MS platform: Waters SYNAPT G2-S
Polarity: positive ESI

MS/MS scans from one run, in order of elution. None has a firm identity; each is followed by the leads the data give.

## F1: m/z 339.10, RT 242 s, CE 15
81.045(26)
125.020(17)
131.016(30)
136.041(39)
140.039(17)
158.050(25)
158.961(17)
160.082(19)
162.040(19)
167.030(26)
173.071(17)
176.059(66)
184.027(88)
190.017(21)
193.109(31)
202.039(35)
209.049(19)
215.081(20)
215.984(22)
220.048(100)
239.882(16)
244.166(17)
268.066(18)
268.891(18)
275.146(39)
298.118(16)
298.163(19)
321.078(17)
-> Low-mass fragments fit 81.045 C4H5N2+. No confident formula. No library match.

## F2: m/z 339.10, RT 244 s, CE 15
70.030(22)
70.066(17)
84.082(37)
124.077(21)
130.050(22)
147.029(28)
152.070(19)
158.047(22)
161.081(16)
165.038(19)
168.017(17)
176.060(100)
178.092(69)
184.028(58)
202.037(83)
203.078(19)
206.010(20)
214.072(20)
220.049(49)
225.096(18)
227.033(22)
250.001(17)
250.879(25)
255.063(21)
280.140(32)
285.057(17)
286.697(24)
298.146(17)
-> Low-mass fragments fit 130.050 C5H8NO3+, 70.066 C4H8N+. Often a marker: 70.066 (proline immonium); isomers are possible. No confident formula. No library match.

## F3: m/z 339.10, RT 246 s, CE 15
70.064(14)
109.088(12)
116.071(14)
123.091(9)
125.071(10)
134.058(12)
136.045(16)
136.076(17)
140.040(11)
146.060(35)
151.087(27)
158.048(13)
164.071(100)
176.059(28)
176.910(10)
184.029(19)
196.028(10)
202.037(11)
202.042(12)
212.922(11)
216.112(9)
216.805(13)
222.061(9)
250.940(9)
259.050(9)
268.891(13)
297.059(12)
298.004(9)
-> Low-mass fragments fit 125.071 C6H9N2O+, 123.091 C7H11N2+, 116.071 C5H10NO2+, 70.064 C4H8N+. No confident formula. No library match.

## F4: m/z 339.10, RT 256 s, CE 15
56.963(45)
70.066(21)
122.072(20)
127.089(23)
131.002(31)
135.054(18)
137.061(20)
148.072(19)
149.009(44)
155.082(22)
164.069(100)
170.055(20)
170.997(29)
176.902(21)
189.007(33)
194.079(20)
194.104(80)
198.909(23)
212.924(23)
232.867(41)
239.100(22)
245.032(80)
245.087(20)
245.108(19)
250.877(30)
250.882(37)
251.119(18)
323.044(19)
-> Low-mass fragments fit 70.066 C4H8N+. Often a marker: 70.066 (proline immonium); isomers are possible. No confident formula. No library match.

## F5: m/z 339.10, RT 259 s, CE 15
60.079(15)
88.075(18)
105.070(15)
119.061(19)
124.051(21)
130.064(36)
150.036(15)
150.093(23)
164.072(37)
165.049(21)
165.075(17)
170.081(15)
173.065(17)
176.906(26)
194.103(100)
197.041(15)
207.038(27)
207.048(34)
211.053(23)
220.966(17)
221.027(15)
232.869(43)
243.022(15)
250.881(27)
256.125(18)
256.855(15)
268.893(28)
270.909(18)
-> Low-mass fragments fit 130.064 C9H8N+, 105.070 C8H9+, 88.075 C4H10NO+. Often a marker: 130.064 (indole methylene); isomers are possible. No confident formula. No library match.

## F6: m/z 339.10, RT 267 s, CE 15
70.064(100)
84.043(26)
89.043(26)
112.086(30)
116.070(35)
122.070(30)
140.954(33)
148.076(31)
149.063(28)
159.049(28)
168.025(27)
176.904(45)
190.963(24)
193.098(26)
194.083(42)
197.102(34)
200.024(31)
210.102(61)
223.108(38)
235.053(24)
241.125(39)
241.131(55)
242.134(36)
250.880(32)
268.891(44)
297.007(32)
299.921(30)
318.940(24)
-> Low-mass fragments fit 122.070 C6H8N3+, 116.070 C5H10NO2+, 112.086 C5H10N3+, 70.064 C4H8N+. Often a marker: 70.064 (proline immonium); isomers are possible. No confident formula. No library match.

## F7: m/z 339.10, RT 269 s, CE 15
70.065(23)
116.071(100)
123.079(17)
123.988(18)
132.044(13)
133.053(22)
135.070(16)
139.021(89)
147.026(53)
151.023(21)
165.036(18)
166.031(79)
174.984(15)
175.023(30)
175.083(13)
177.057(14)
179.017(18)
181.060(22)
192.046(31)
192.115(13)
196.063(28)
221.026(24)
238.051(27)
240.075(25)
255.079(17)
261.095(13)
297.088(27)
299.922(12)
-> Low-mass fragments fit 116.071 C5H10NO2+, 70.065 C4H8N+. Often a marker: 70.065 (proline immonium); isomers are possible. No confident formula. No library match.

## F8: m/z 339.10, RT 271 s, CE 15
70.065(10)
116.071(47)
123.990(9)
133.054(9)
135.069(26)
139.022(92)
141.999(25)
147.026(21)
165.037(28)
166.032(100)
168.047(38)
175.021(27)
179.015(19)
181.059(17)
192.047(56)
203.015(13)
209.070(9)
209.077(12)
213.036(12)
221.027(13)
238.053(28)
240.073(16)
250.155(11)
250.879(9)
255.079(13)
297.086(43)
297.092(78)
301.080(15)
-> Low-mass fragments fit 116.071 C5H10NO2+, 70.065 C4H8N+. No confident formula. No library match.

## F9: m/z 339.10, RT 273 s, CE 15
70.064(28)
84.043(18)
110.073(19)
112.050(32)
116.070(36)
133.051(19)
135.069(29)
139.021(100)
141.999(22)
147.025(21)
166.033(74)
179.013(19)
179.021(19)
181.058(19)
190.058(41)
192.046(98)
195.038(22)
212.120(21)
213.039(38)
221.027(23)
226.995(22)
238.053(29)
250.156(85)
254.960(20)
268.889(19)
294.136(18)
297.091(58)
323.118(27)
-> Low-mass fragments fit 116.070 C5H10NO2+, 70.064 C4H8N+. Often a marker: 70.064 (proline immonium); isomers are possible. No confident formula. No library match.

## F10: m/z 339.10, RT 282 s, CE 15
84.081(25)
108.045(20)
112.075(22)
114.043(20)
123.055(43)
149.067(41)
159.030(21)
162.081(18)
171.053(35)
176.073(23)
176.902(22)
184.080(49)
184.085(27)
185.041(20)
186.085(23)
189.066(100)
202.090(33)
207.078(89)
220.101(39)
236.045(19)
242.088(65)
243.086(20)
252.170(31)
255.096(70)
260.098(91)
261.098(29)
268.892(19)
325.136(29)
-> Low-mass fragments fit 108.045 C6H6NO+, 84.081 C5H10N+. Often a marker: 84.081 (lysine or pipecolate immonium); isomers are possible. No confident formula. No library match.

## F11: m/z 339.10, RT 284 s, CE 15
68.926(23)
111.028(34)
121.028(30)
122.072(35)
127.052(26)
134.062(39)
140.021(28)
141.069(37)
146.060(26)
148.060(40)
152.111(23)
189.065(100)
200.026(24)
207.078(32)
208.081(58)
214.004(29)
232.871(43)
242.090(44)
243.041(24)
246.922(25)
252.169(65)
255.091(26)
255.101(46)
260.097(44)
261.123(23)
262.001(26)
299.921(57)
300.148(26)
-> Low-mass fragments fit 141.069 C11H9+. No confident formula. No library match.

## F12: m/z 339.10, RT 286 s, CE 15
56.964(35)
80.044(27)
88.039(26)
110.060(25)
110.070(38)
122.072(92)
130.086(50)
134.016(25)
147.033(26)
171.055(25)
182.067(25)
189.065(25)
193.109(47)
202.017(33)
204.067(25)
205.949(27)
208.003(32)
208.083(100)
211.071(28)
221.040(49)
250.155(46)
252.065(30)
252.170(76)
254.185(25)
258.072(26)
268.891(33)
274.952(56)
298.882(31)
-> Low-mass fragments fit 130.086 C6H12NO2+, 110.070 C5H8N3+, 110.060 C6H8NO+, 88.039 C3H6NO2+. Often a marker: 110.070 (histidine immonium); isomers are possible. No confident formula. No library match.

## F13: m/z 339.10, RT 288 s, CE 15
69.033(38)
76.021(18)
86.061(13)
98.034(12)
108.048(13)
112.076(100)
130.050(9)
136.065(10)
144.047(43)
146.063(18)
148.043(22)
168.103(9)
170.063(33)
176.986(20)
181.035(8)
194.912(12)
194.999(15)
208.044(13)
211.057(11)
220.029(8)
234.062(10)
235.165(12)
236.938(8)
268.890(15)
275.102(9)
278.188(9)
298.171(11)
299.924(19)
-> Low-mass fragments fit 130.050 C5H8NO3+, 98.034 C3H4N3O+. No confident formula. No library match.

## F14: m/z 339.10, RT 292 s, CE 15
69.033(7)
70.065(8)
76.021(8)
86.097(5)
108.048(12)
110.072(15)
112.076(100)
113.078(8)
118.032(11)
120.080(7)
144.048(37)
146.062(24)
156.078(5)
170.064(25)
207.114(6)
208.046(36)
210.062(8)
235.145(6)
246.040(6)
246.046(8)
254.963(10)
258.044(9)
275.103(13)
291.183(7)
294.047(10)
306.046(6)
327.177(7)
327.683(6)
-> Low-mass fragments fit 120.080 C8H10N+, 112.076 C6H10NO+, 86.097 C5H12N+, 70.065 C4H8N+. No confident formula. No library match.

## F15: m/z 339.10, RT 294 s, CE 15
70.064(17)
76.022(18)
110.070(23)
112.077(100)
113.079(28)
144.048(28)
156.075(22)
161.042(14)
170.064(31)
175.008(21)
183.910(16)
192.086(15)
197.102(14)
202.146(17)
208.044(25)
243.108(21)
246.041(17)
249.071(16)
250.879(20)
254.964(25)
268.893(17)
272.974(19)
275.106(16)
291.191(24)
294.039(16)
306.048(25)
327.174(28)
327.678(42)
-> Low-mass fragments fit 110.070 C5H8N3+, 70.064 C4H8N+. Often a marker: 110.070 (histidine immonium), 70.064 (proline immonium); isomers are possible. No confident formula. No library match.

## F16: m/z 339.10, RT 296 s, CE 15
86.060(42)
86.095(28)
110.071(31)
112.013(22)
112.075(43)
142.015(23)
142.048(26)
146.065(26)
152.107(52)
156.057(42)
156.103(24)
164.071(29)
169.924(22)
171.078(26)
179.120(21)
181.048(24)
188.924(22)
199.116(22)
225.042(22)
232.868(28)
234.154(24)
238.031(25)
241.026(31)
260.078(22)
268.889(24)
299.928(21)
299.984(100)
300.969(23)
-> Low-mass fragments fit 86.095 C5H12N+, 86.060 C4H8NO+. Often a marker: 86.095 (leucine or isoleucine immonium); isomers are possible. No confident formula. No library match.

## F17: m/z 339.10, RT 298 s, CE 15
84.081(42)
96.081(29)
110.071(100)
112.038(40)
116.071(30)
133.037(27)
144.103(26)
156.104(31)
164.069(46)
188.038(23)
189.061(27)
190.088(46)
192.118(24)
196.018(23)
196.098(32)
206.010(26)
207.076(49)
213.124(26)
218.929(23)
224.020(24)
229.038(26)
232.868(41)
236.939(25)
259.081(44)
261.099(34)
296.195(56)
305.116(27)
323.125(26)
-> Low-mass fragments fit 116.071 C5H10NO2+, 96.081 C6H10N+, 84.081 C5H10N+. Often a marker: 84.081 (lysine or pipecolate immonium); isomers are possible. No confident formula. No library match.

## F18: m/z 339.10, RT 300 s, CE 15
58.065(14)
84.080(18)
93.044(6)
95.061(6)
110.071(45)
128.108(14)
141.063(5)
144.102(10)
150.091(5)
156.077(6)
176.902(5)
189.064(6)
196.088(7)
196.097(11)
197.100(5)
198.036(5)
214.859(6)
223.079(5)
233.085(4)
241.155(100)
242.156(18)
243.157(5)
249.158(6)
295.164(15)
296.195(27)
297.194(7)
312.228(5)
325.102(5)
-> Low-mass fragments fit 144.102 C7H14NO2+, 128.108 C7H14NO+, 93.044 C5H5N2+, 84.080 C5H10N+, 58.065 C3H8N+. Often a marker: 84.080 (lysine or pipecolate immonium); isomers are possible. No confident formula. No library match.

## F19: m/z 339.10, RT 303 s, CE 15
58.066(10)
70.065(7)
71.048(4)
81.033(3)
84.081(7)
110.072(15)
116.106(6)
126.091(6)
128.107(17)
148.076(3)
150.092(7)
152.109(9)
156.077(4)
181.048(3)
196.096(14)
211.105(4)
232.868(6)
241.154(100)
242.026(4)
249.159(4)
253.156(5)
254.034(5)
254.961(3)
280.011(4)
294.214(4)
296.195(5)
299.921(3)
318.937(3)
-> Low-mass fragments fit 128.107 C7H14NO+, 84.081 C5H10N+, 70.065 C4H8N+, 58.066 C3H8N+. No confident formula. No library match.
